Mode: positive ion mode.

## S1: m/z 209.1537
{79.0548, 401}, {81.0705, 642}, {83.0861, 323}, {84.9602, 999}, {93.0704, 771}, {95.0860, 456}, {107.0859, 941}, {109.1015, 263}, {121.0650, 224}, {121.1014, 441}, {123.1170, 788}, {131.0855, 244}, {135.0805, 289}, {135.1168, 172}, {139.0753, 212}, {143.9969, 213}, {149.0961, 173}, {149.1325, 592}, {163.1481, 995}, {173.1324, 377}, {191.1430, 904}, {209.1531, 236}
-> The ion is C13H21O2+. tR 320 s.
Assigned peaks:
209.1531 = precursor
191.1430 = C13H19O+ (H2O lost)
173.1324 = C13H17+ (2 H2O lost)
163.1481 = C12H19+ (CH2O2 lost)
149.1325 = C11H17+ (C2H4O2 lost)
149.0961 = C10H13O+ (C3H8O lost)
139.0753 = C8H11O2+ (C5H10 lost)
135.1168 = C10H15+ (C3H6O2 lost)
135.0805 = C9H11O+ (C4H10O lost)
131.0855 = C10H11+ (C3H10O2 lost)
123.1170 = C9H15+ (C4H6O2 lost)
121.1014 = C9H13+ (C4H8O2 lost)
121.0650 = C8H9O+ (C5H12O lost)
109.1015 = C8H13+
107.0859 = C8H11+
95.0860 = C7H11+
93.0704 = C7H9+
83.0861 = C6H11+
81.0705 = C6H9+
79.0548 = C6H7+

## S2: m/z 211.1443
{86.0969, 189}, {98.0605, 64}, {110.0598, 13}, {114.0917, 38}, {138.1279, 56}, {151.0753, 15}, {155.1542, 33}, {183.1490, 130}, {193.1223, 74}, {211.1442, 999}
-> [M+H]+ of C11H18N2O2; a weak lead is Cyclo(proline-leucine), CC(C)CC1NC(=O)C2CCCN2C1=O or something close to it. tR 389 s.
Ranked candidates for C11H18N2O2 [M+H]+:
Cyclo(proline-leucine), CC(C)CC1NC(=O)C2CCCN2C1=O, p=22%
CCCCC1NC(=O)C2CCCN2C1=O, p=6%
not listed, p=72%
Assigned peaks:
211.1442 = precursor
183.1490 = C10H19N2O+ (CO lost)
155.1542 = C9H19N2+ (C2O2 lost)
151.0753 = C9H11O2+ (C2H8N2 lost)
138.1279 = C9H16N+ (C2H3NO2 lost)
114.0917 = C6H12NO+ (C5H7NO lost)
110.0598 = C6H8NO+
98.0605 = C5H8NO+
86.0969 = C5H12N+

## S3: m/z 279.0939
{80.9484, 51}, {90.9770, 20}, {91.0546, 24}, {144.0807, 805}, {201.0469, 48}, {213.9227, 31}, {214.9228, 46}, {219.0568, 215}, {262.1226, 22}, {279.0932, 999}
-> Best ion formula, uncertain: C18H16OP+. Some main peaks are unassigned, so the spectrum may be mixed. tR 351 s.

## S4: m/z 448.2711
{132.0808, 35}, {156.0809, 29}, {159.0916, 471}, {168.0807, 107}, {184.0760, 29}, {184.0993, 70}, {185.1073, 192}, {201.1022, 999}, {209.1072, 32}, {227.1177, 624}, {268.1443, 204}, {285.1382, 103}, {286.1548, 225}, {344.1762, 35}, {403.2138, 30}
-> Low-mass fragments fit 159.0916 C10H11N2+. Often a marker: 159.0916 (tryptophan immonium); isomers are possible. Candidate ion formulas, none certain: C26H34N5O2+ (100% of fragment height). tR 315 s.

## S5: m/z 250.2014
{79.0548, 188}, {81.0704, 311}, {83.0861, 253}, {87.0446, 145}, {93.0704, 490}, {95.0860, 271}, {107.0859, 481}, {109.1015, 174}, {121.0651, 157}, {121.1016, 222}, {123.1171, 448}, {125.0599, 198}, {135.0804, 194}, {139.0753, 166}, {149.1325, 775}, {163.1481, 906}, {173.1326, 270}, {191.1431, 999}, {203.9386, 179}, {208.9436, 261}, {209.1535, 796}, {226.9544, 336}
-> Best ion formula, uncertain: C12H28NO4+. This scan alone may not settle the call. tR 316 s.
Assigned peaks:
149.1325 = C11H17+
135.0804 = C9H11O+
125.0599 = C7H9O2+
123.1171 = C9H15+
121.1016 = C9H13+
121.0651 = C8H9O+
109.1015 = C8H13+
107.0859 = C8H11+
95.0860 = C7H11+
93.0704 = C7H9+
87.0446 = C4H7O2+
83.0861 = C6H11+
81.0704 = C6H9+
79.0548 = C6H7+

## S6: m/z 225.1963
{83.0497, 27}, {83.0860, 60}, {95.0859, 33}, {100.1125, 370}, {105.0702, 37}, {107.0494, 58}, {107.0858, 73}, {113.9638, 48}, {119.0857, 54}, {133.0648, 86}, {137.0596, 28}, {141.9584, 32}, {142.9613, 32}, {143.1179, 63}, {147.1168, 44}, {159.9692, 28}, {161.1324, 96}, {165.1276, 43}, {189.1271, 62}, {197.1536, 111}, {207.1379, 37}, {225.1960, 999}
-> Tentatively Dicyclohexylurea, O=C(NC1CCCCC1)NC1CCCCC1 (C13H24N2O, [M+H]+). tR 358 s.
Ranked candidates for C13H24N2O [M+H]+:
Dicyclohexylurea, O=C(NC1CCCCC1)NC1CCCCC1, p=58%
not listed, p=42%
Assigned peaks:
225.1960 = precursor
165.1276 = C11H17O+ (C2H8N2 lost)
161.1324 = C12H17+ (CH8N2O lost)
147.1168 = C11H15+ (C2H10N2O lost)
143.1179 = C7H15N2O+ (C6H10 lost)
119.0857 = C9H11+
107.0858 = C8H11+
107.0494 = C7H7O+
105.0702 = C8H9+
100.1125 = C6H14N+
95.0859 = C7H11+
83.0860 = C6H11+
83.0497 = C5H7O+

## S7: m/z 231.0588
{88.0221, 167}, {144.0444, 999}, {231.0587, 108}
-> Tentatively 3-(4,5-dihydro-1,3-thiazole-2-carbonyl)-1H-indole, O=C(C1=NCCS1)c1c[nH]c2ccccc12 (C12H10N2OS, [M+H]+). tR 337 s.
Ranked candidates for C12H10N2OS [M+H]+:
3-(4,5-dihydro-1,3-thiazole-2-carbonyl)-1H-indole, O=C(C1=NCCS1)c1c[nH]c2ccccc12, p=56%
not listed, p=44%
Assigned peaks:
231.0587 = precursor
144.0444 = C9H6NO+ (C3H5NS lost)
88.0221 = C3H6NS+

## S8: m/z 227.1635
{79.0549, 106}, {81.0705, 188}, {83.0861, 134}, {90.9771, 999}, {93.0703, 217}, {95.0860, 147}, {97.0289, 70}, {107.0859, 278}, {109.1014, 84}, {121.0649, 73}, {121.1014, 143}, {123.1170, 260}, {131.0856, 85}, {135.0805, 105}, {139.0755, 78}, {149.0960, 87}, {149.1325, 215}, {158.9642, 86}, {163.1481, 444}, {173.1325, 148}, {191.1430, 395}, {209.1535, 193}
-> Likely formula C13H22O3 ([M+H]+, ion C13H23O3+). tR 320 s.
Assigned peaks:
209.1535 = C13H21O2+ (H2O lost)
191.1430 = C13H19O+ (2 H2O lost)
173.1325 = C13H17+ (3 H2O lost)
163.1481 = C12H19+ (CH2O2 + H2O lost)
149.1325 = C11H17+ (C2H6O3 lost)
149.0960 = C10H13O+ (C3H10O2 lost)
139.0755 = C8H11O2+ (C5H12O lost)
131.0856 = C10H11+ (C3H12O3 lost)
123.1170 = C9H15+
121.1014 = C9H13+
121.0649 = C8H9O+
109.1014 = C8H13+
107.0859 = C8H11+
97.0289 = C5H5O2+
95.0860 = C7H11+
93.0703 = C7H9+
83.0861 = C6H11+
81.0705 = C6H9+
79.0549 = C6H7+

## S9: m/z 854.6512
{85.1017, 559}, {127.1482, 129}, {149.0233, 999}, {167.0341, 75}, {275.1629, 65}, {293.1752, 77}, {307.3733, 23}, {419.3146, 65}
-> [2M+NH4]+ of C26H42O4; a weak lead is Diisononyl phthalate, CC(C)CCCCCCOC(=O)c1ccccc1C(=O)OCCCCCCC(C)C or something close to it. Class: Benzene and substituted derivatives. Another ion of the same compound would help confirm this. tR 383 s.
Assigned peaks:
419.3146 = C26H43O4+
293.1752 = C17H25O4+
167.0341 = C8H7O4+
149.0233 = C8H5O3+
127.1482 = C9H19+
85.1017 = C6H13+

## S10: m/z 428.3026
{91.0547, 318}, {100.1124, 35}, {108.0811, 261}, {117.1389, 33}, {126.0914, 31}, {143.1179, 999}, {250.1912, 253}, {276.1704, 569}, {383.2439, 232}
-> Losses from the precursor: C2H7N to 383.2439. Low-mass fragments fit 108.0811 C7H10N+, 91.0547 C7H7+. Often a marker: 91.0547 (benzyl or tropylium); isomers are possible. tR 342 s.

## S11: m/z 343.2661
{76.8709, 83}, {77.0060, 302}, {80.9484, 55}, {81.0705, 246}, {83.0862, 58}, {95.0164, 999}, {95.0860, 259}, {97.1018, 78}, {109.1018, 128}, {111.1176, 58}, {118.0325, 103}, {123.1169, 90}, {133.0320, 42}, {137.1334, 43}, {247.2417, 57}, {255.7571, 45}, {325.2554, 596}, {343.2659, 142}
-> Likely formula C20H38O2S ([M+H]+, ion C20H39O2S+). tR 382 s.
Ranked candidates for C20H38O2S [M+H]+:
CCCCCC=CCC=CCCCCCCCCS(=O)CCO (in silico), p=18%
not listed, p=82%
Assigned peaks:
343.2659 = precursor
325.2554 = C20H37OS+ (H2O lost)
247.2417 = C18H31+ (C2H8O2S lost)
137.1334 = C10H17+
133.0320 = C5H9O2S+
123.1169 = C9H15+
111.1176 = C8H15+
109.1018 = C8H13+
97.1018 = C7H13+
95.0860 = C7H11+
95.0164 = C2H7O2S+
83.0862 = C6H11+
81.0705 = C6H9+
77.0060 = C2H5OS+

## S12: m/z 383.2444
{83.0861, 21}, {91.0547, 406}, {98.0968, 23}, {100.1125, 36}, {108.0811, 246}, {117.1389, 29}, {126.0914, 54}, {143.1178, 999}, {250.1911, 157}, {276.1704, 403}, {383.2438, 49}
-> Likely 1-benzyl-3-[6-(benzylcarbamoylamino)hexyl]urea, O=C(NCCCCCCNC(=O)NCc1ccccc1)NCc1ccccc1 (C22H30N4O2, [M+H]+). Class: Benzene and substituted derivatives. tR 345 s.
Ranked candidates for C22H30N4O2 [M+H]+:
1-benzyl-3-[6-(benzylcarbamoylamino)hexyl]urea, O=C(NCCCCCCNC(=O)NCc1ccccc1)NCc1ccccc1, p=74%
not listed, p=26%
Assigned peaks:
383.2438 = precursor
276.1704 = C15H22N3O2+ (*C(=O)NCCCCCCNC(=O)NCc1ccccc1)
250.1911 = C14H24N3O+ (*NCCCCCCNC(=O)NCc1ccccc1)
143.1178 = C7H15N2O+
126.0914 = C7H12NO+
108.0811 = C7H10N+ (*NCc1ccccc1)
91.0547 = C7H7+ benzyl/tropylium

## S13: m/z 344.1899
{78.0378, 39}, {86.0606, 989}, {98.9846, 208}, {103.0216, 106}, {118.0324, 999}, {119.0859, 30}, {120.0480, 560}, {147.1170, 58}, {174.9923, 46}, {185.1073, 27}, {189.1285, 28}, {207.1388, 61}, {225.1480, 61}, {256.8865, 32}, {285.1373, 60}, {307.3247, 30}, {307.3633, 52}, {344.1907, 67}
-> Likely formula C17H29NO4S ([M+H]+, ion C17H30NO4S+). tR 315 s.
Assigned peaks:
344.1907 = precursor
225.1480 = C13H21O3+
207.1388 = C13H19O2+
147.1170 = C11H15+
120.0480 = C4H10NOS+
118.0324 = C4H8NOS+
103.0216 = C4H7OS+
86.0606 = C4H8NO+

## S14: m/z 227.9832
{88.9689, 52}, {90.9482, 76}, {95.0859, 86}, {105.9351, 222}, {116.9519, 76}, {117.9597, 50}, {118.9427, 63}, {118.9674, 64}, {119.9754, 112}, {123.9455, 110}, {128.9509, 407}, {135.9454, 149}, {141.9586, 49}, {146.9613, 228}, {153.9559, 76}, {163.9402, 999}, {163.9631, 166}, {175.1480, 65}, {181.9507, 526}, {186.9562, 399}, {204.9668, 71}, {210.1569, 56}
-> Reads as inorganic or metal-containing ion. tR 346 s.

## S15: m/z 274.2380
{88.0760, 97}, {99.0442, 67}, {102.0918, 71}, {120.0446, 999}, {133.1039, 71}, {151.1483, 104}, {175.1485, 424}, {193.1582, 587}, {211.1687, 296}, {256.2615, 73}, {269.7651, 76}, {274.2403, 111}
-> Best ion formula, uncertain: C15H32NO3+. tR 323 s.
Assigned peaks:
274.2403 = precursor
211.1687 = C13H23O2+ (C2H9NO lost)
193.1582 = C13H21O+ (C2H11NO2 lost)
175.1485 = C13H19+ (C2H13NO3 lost)
102.0918 = C5H12NO+
99.0442 = C5H7O2+
88.0760 = C4H10NO+

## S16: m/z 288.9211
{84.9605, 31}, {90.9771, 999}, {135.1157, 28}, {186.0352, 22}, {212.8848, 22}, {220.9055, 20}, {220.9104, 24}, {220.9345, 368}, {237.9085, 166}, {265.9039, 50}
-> Reads as inorganic or metal-containing ion. tR 322 s.

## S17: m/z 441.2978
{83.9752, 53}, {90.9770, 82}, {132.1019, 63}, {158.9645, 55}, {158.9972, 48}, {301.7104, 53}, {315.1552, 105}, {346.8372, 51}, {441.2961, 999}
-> Best ion formula, uncertain: C26H42NaO4+. This scan alone may not settle the call. tR 367 s.

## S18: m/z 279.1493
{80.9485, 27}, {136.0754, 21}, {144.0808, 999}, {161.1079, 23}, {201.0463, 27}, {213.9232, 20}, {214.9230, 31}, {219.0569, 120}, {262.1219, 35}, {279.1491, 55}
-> Tentatively N-[2-(1H-indol-3-yl)ethyl]-2-phenylacetamide, O=C(Cc1ccccc1)NCCc1c[nH]c2ccccc12 (C18H18N2O, [M+H]+). tR 354 s.
Ranked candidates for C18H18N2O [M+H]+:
N-[2-(1H-indol-3-yl)ethyl]-2-phenylacetamide, O=C(Cc1ccccc1)NCCc1c[nH]c2ccccc12, p=64%
not listed, p=36%
Assigned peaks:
279.1491 = precursor
144.0808 = C10H10N+

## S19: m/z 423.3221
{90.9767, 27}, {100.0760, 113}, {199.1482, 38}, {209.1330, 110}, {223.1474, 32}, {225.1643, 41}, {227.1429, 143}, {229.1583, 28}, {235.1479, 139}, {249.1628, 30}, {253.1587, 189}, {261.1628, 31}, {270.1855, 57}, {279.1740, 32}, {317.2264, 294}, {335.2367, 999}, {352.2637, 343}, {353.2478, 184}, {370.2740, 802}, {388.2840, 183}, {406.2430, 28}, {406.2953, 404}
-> Likely formula C24H39NO4 ([M+NH4]+, ion C24H43N2O4+). Class: Steroids and steroid derivatives. tR 324 s.
Ranked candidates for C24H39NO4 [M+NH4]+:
CC(CCC(N)=O)C1CCC2C3C(=O)CC4CC(O)CCC4(C)C3CC(O)C12C (in silico), p=18%
not listed, p=82%
Assigned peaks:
406.2953 = C24H40NO4+ (NH3 lost)
388.2840 = C24H38NO3+ (H2O + NH3 lost)
370.2740 = C24H36NO2+ (2 H2O + NH3 lost)
352.2637 = C24H34NO+ (H9NO3 lost)
227.1429 = C16H19O+
225.1643 = C17H21+
209.1330 = C16H17+
100.0760 = C5H10NO+

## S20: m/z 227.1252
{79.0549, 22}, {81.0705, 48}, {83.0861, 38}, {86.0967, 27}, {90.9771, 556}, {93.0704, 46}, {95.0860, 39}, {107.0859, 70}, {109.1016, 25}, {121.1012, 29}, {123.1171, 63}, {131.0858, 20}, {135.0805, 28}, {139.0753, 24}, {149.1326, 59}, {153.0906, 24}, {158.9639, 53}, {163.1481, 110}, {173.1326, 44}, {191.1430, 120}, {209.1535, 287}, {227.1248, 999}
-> Best ion formula, uncertain: C10H20NaO4+. This spectrum alone may not be enough to confirm it. Some main peaks are unassigned, so the spectrum may be mixed. tR 314 s.

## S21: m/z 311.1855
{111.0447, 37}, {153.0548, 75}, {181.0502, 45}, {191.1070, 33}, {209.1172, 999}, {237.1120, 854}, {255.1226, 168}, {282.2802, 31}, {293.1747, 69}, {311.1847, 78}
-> Likely formula C17H26O5 ([M+H]+, ion C17H27O5+). tR 372 s.
Assigned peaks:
311.1847 = precursor
293.1747 = C17H25O4+ (H2O lost)
255.1226 = C13H19O5+ (C4H8 lost)
237.1120 = C13H17O4+ (C4H10O lost)
209.1172 = C12H17O3+
181.0502 = C9H9O4+
153.0548 = C8H9O3+

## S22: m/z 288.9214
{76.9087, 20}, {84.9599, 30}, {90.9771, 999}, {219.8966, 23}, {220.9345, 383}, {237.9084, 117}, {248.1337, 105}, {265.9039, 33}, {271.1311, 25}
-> Reads as inorganic or metal-containing ion. tR 349 s.

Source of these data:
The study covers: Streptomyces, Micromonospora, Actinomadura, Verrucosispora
Acquired on: Q Exactive
Extract: ethyl acetate
Material: bacterial culture crude extract
Time: 7 days
Method: Q Exactive, C18, positive mode
Strain: PTE-053
Medium: medium A1
Study: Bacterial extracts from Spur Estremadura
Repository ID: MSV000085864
